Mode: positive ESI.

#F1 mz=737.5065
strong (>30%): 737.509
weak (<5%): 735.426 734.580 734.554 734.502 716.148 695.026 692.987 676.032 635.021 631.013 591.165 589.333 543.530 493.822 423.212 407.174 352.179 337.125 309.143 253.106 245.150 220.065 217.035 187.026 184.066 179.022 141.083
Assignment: Ion formula probably C36H74NaO13+. This ion alone may not settle the call. Elutes at 323 s.

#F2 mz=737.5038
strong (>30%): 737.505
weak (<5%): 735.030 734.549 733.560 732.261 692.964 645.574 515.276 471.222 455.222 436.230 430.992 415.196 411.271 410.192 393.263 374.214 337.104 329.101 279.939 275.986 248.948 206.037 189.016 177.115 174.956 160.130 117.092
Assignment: Ion formula C36H74NaO13+; adduct and structure open. This ion alone may not settle the call. Elutes at 325 s.

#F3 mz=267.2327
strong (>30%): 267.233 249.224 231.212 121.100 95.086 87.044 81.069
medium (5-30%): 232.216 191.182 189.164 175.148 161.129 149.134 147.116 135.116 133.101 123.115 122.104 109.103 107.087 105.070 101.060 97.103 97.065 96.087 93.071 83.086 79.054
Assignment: Ion formula probably C17H31O2+. Elutes at 326 s.
Peak formulas, by exact mass: 79.054: C6H7+ | 81.069: C6H9+ | 83.086: C6H11+ | 87.044: C4H7O2+ | 93.071: C7H9+ | 95.086: C7H11+ | 97.065: C6H9O+ | 97.103: C7H13+ | 101.060: C5H9O2+ | 105.070: C8H9+ | 107.087: C8H11+ | 109.103: C8H13+ | 121.100: C9H13+ | 133.101: C10H13+ | 135.116: C10H15+ | 149.134: C11H17+ | 189.164: C14H21+ loss of C3H10O2 | 191.182: C14H23+ loss of C3H8O2 | 231.212: C17H27+ loss of 2 H2O | 249.224: C17H29O+ loss of H2O | 267.233: precursor

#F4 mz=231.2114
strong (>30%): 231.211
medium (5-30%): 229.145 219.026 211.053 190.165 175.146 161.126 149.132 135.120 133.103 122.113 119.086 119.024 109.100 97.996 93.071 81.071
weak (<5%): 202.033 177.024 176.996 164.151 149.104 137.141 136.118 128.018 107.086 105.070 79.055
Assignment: Ion formula C17H27+; adduct and structure open. A better scan would help confirm this. Elutes at 326 s.

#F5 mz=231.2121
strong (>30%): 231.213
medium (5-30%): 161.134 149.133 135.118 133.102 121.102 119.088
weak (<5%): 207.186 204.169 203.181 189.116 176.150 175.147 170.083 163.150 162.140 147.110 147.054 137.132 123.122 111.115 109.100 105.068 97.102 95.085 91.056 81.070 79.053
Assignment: Ion formula probably C17H27+. Elutes at 327 s.
Peak formulas, by exact mass: 79.053: C6H7+ | 81.070: C6H9+ | 91.056: C7H7+ | 95.085: C7H11+ | 97.102: C7H13+ | 109.100: C8H13+ | 119.088: C9H11+ | 121.102: C9H13+ | 133.102: C10H13+ loss of C7H14 | 135.118: C10H15+ loss of C7H12 | 137.132: C10H17+ loss of C7H10 | 149.133: C11H17+ loss of C6H10 | 161.134: C12H17+ loss of C5H10 | 163.150: C12H19+ loss of C5H8 | 203.181: C15H23+ loss of C2H4 | 231.213: precursor

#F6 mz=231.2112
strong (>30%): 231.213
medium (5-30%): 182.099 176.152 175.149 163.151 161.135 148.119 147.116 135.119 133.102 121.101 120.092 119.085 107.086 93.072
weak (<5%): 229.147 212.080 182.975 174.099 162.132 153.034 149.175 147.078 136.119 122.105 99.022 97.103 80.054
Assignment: Ion formula probably C17H27+. Elutes at 328 s.
Peak formulas, by exact mass: 93.072: C7H9+ | 97.103: C7H13+ | 107.086: C8H11+ | 119.085: C9H11+ | 121.101: C9H13+ | 133.102: C10H13+ loss of C7H14 | 135.119: C10H15+ loss of C7H12 | 147.116: C11H15+ loss of C6H12 | 161.135: C12H17+ loss of C5H10 | 163.151: C12H19+ loss of C5H8 | 175.149: C13H19+ loss of C4H8 | 231.213: precursor

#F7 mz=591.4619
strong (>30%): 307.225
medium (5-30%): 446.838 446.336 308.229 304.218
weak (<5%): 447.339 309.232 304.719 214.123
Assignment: Ion formula probably C34H64NaO6+. Elutes at 328 s.

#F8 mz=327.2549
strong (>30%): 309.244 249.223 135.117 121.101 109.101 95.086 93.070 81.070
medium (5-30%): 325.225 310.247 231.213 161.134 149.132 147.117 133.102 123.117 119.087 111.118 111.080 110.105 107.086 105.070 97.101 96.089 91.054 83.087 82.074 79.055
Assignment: Likely formula C19H34O4 ([M+H]+, ion C19H35O4+). Class: Fatty Acyls. Elutes at 332 s.
Candidates for C19H34O4 [M+H]+, with the chance of each: 0.30 Avocadyne Acetate, C#CCCCCCCCCCCCC(O)CC(O)COC(C)=O | 0.05 1,2-dihydroxyheptadec-16-yn-4-yl acetate, C#CCCCCCCCCCCCC(CC(O)CO)OC(C)=O | 0.65 not listed
Peak formulas, by exact mass: 79.055: C6H7+ | 81.070: C6H9+ | 83.087: C6H11+ | 91.054: C7H7+ | 93.070: C7H9+ | 95.086: C7H11+ | 97.101: C7H13+ | 105.070: C8H9+ | 107.086: C8H11+ | 109.101: C8H13+ | 111.080: C7H11O+ | 111.118: C8H15+ | 119.087: C9H11+ | 121.101: C9H13+ | 123.117: C9H15+ | 133.102: C10H13+ | 135.117: C10H15+ | 147.117: C11H15+ | 149.132: C11H17+ | 161.134: C12H17+ | 231.213: C17H27+ loss of C2H8O4 | 249.223: C17H29O+ loss of C2H6O3 | 309.244: C19H33O3+ loss of H2O

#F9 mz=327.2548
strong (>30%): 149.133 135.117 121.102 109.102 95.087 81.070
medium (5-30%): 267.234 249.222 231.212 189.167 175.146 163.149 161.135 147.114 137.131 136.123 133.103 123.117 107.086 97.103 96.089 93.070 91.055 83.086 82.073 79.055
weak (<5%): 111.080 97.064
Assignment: Likely formula C19H34O4 ([M+H]+, ion C19H35O4+). Class: Fatty Acyls. Elutes at 339 s.
Candidates for C19H34O4 [M+H]+, with the chance of each: 0.30 Avocadyne Acetate, C#CCCCCCCCCCCCC(O)CC(O)COC(C)=O | 0.05 1,2-dihydroxyheptadec-16-yn-4-yl acetate, C#CCCCCCCCCCCCC(CC(O)CO)OC(C)=O | 0.65 not listed
Peak formulas, by exact mass: 79.055: C6H7+ | 81.070: C6H9+ | 83.086: C6H11+ | 91.055: C7H7+ | 93.070: C7H9+ | 95.087: C7H11+ | 97.064: C6H9O+ | 97.103: C7H13+ | 107.086: C8H11+ | 109.102: C8H13+ | 111.080: C7H11O+ | 121.102: C9H13+ | 123.117: C9H15+ | 133.103: C10H13+ | 135.117: C10H15+ | 149.133: C11H17+ | 161.135: C12H17+ | 163.149: C12H19+ | 231.212: C17H27+ loss of C2H8O4 | 249.222: C17H29O+ loss of C2H6O3 | 267.234: C17H31O2+ loss of C2H4O2

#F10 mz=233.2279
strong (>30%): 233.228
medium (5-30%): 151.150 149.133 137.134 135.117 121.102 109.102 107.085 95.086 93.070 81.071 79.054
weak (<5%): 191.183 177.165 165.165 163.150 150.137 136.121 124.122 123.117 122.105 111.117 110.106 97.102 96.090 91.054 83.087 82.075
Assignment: Ion formula C17H29+; adduct and structure open. A better scan would help confirm this. Elutes at 342 s.
Candidates for C17H30O [M+H-H2O]+, with the chance of each: 0.05 C=CCCCCCC(O)C=CC=CCCCCC (in silico) | 0.05 C=CCCCCCC=CC=CC(O)CCCCC (in silico) | 0.90 not listed
Peak formulas, by exact mass: 79.054: C6H7+ | 81.071: C6H9+ | 83.087: C6H11+ | 93.070: C7H9+ | 95.086: C7H11+ | 97.102: C7H13+ | 107.085: C8H11+ | 109.102: C8H13+ | 111.117: C8H15+ | 121.102: C9H13+ | 123.117: C9H15+ | 135.117: C10H15+ loss of C7H14 | 137.134: C10H17+ loss of C7H12 | 149.133: C11H17+ loss of C6H12 | 151.150: C11H19+ loss of C6H10 | 163.150: C12H19+ loss of C5H10 | 165.165: C12H21+ loss of C5H8 | 177.165: C13H21+ loss of C4H8 | 191.183: C14H23+ loss of C3H6 | 233.228: precursor

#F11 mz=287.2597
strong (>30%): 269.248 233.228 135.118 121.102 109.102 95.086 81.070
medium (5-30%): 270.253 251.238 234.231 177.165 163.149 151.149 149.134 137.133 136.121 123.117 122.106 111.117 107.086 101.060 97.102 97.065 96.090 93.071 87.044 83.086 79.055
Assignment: Ion formula probably C17H35O3+. Elutes at 343 s.
Peak formulas, by exact mass: 79.055: C6H7+ | 81.070: C6H9+ | 83.086: C6H11+ | 87.044: C4H7O2+ | 93.071: C7H9+ | 95.086: C7H11+ | 97.065: C6H9O+ | 97.102: C7H13+ | 101.060: C5H9O2+ | 107.086: C8H11+ | 109.102: C8H13+ | 111.117: C8H15+ | 121.102: C9H13+ | 123.117: C9H15+ | 135.118: C10H15+ | 137.133: C10H17+ | 149.134: C11H17+ | 151.149: C11H19+ | 233.228: C17H29+ loss of 3 H2O | 251.238: C17H31O+ loss of 2 H2O | 269.248: C17H33O2+ loss of H2O

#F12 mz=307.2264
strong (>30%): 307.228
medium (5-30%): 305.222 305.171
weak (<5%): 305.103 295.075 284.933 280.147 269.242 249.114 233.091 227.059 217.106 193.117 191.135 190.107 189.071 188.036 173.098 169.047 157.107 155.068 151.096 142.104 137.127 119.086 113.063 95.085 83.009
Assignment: Ion formula probably C19H31O3+. A better scan would help confirm this. Elutes at 350 s.

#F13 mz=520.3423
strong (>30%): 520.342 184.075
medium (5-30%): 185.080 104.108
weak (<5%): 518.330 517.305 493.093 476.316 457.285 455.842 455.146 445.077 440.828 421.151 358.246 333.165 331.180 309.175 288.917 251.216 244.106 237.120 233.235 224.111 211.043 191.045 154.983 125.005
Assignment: Tentatively the lipid LPC 18:2 (C26H50NO7P, [M+H]+). Elutes at 352 s.
Peak formulas, by exact mass: 104.108: C5H14NO+ | 224.111: C15H14NO+ | 520.342: precursor

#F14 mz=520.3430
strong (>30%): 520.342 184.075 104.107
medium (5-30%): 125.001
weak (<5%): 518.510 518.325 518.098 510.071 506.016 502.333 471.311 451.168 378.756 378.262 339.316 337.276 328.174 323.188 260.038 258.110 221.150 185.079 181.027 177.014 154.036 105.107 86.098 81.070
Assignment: Likely formula C26H50NO7P ([M+H]+, ion C26H51NO7P+). Class: Glycerophospholipids. Elutes at 352 s.
Peak formulas, by exact mass: 86.098: C5H12N+ | 104.107: C5H14NO+ | 125.001: C2H6O4P+ | 181.027: C5H10O5P+ | 184.075: C5H15NO4P+ | 258.110: C8H21NO6P+ | 337.276: C21H37O3+ | 502.333: C26H49NO6P+ loss of H2O | 520.342: precursor

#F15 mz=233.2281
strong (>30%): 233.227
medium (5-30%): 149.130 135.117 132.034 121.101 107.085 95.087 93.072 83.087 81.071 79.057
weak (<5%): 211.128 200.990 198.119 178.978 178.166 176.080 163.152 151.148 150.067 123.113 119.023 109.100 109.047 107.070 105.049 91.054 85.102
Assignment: Ion formula probably C17H29+. Elutes at 353 s.

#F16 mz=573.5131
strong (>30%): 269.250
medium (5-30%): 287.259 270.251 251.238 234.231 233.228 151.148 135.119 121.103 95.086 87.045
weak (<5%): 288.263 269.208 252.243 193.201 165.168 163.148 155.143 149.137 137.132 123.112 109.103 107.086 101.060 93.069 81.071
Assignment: Ion formula probably C34H69O6+. A better scan would help confirm this. Elutes at 354 s.
Peak formulas, by exact mass: 87.045: C4H7O2+ | 93.069: C7H9+ | 95.086: C7H11+ | 107.086: C8H11+ | 109.103: C8H13+ | 121.103: C9H13+ | 135.119: C10H15+ | 151.148: C11H19+ | 233.228: C17H29+ | 251.238: C17H31O+ | 269.250: C17H33O2+ | 287.259: C17H35O3+

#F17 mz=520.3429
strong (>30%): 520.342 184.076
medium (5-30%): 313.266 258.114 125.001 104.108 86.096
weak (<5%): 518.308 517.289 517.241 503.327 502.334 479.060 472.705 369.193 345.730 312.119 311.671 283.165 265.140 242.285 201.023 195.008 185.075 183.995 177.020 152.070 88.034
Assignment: Tentatively the lipid LPC 18:2 (C26H50NO7P, [M+H]+). Elutes at 356 s.
Peak formulas, by exact mass: 86.096: C5H12N+ | 104.108: C5H14NO+ | 125.001: C2H6O4P+ | 177.020: C9H5O4+ | 242.285: C16H36N+ | 312.119: C11H23NO7P+ | 502.334: C26H49NO6P+ loss of H2O | 520.342: precursor

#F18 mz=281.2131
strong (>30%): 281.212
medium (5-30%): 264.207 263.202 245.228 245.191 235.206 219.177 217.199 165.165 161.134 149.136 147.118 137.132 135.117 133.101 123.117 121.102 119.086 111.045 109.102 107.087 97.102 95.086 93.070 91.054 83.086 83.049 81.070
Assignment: Ion formula probably C17H29O3+. Elutes at 357 s.
Peak formulas, by exact mass: 81.070: C6H9+ | 83.049: C5H7O+ | 83.086: C6H11+ | 91.054: C7H7+ | 93.070: C7H9+ | 95.086: C7H11+ | 97.102: C7H13+ | 107.087: C8H11+ | 109.102: C8H13+ | 111.045: C6H7O2+ | 119.086: C9H11+ | 121.102: C9H13+ | 123.117: C9H15+ | 133.101: C10H13+ | 135.117: C10H15+ | 137.132: C10H17+ | 147.118: C11H15+ | 161.134: C12H17+ | 165.165: C12H21+ | 219.177: C15H23O+ loss of C2H6O2 | 235.206: C16H27O+ loss of CH2O2 | 245.191: C17H25O+ loss of 2 H2O | 263.202: C17H27O2+ loss of H2O | 281.212: precursor

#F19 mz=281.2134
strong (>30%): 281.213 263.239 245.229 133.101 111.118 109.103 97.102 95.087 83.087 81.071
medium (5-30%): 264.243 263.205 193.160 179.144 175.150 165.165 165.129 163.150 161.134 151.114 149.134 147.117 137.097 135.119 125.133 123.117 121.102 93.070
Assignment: Ion formula probably C17H29O3+. Elutes at 358 s.
Peak formulas, by exact mass: 81.071: C6H9+ | 83.087: C6H11+ | 93.070: C7H9+ | 95.087: C7H11+ | 97.102: C7H13+ | 109.103: C8H13+ | 111.118: C8H15+ | 121.102: C9H13+ | 123.117: C9H15+ | 125.133: C9H17+ | 133.101: C10H13+ | 135.119: C10H15+ | 137.097: C9H13O+ | 147.117: C11H15+ | 149.134: C11H17+ | 151.114: C10H15O+ | 161.134: C12H17+ | 163.150: C12H19+ | 165.129: C11H17O+ | 165.165: C12H21+ | 175.150: C13H19+ | 179.144: C12H19O+ | 193.160: C13H21O+ loss of C4H8O2 | 263.205: C17H27O2+ loss of H2O | 281.213: precursor

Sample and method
Species: Homo sapiens
Acquired on: impact
Preparation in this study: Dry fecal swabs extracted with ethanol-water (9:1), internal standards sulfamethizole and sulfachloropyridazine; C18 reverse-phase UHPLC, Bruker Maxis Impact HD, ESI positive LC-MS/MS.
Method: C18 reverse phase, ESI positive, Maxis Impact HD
Clinical group: healthy
Time: day 0
Extract: ethanol-water (9:1)
Material: feces
Title: Malawi Legume Study
Accession: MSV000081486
